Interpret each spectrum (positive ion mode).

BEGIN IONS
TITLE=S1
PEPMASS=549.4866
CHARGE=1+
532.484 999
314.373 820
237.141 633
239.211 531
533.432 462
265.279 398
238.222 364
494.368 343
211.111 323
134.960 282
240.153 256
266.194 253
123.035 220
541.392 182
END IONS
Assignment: Ion formula probably C35H65O4+. Some main peaks are unassigned, so the spectrum may be mixed. tR 42.4 min.

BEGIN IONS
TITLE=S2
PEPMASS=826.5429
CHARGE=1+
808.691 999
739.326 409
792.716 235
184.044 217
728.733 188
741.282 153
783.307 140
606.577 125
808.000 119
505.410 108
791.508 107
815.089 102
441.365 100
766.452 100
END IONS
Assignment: Ion formula probably C48H76NO10+. Another ion of the same compound would help confirm this. Some main peaks are unassigned, so the spectrum may be mixed. tR 42.4 min.

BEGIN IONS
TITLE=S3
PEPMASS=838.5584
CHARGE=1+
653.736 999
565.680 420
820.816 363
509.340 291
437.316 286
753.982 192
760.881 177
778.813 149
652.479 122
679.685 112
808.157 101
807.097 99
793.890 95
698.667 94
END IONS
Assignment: Ion formula probably C46H81NO10P+. A better scan would help confirm this. Some main peaks are unassigned, so the spectrum may be mixed. tR 42.5 min.

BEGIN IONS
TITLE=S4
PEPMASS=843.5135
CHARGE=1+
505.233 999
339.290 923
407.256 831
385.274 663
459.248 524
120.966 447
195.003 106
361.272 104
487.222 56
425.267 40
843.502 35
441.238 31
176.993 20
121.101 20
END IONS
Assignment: Ion formula probably C46H77NaO10P+. tR 42.5 min.
Peaks:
  195.003 = C3H9NaO6P+
  339.290 = C21H39O3+
  361.272 = C21H38NaO3+
  385.274 = C25H37O3+
  459.248 = C21H41NaO7P+
  487.222 = C25H37NaO6P+
  505.233 = C25H39NaO7P+

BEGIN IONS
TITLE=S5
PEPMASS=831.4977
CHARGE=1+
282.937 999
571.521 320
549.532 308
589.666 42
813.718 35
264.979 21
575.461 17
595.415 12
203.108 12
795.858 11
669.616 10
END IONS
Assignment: The ion is C41H77NaO13P+. A better scan would help confirm this. Some main peaks are unassigned, so the spectrum may be mixed. tR 42.6 min.

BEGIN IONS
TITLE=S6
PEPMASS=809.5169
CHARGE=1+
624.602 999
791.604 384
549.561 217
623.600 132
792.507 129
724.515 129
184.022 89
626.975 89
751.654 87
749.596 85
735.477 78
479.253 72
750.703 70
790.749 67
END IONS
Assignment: Ion formula probably C41H78O13P+. Another ion of the same compound would help confirm this. Some main peaks are unassigned, so the spectrum may be mixed. tR 42.6 min.

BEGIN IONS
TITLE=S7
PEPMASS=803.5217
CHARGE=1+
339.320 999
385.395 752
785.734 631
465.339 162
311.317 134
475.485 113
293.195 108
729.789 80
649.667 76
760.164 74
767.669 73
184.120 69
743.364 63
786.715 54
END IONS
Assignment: Ion formula probably C46H76O9P+. A better scan would help confirm this. tR 42.6 min.

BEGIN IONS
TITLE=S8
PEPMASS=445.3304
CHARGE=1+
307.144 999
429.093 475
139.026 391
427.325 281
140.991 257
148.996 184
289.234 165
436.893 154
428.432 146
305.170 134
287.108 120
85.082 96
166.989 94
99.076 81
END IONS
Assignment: Ion formula probably C28H45O4+. A better scan would help confirm this. Some main peaks are unassigned, so the spectrum may be mixed. tR 42.6 min.

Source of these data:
Organism or sample type: Homo sapiens
Mass spectrometer: LTQ Orbitrap Velos
Study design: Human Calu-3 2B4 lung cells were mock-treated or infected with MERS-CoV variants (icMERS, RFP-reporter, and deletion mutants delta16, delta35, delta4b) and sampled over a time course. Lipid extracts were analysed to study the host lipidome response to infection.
Material: Calu-3 2B4 cells
Treatment: MERS-CoV delta4b mutant infection
Method: lipidomics, positive mode
Time: 0 hours
Title: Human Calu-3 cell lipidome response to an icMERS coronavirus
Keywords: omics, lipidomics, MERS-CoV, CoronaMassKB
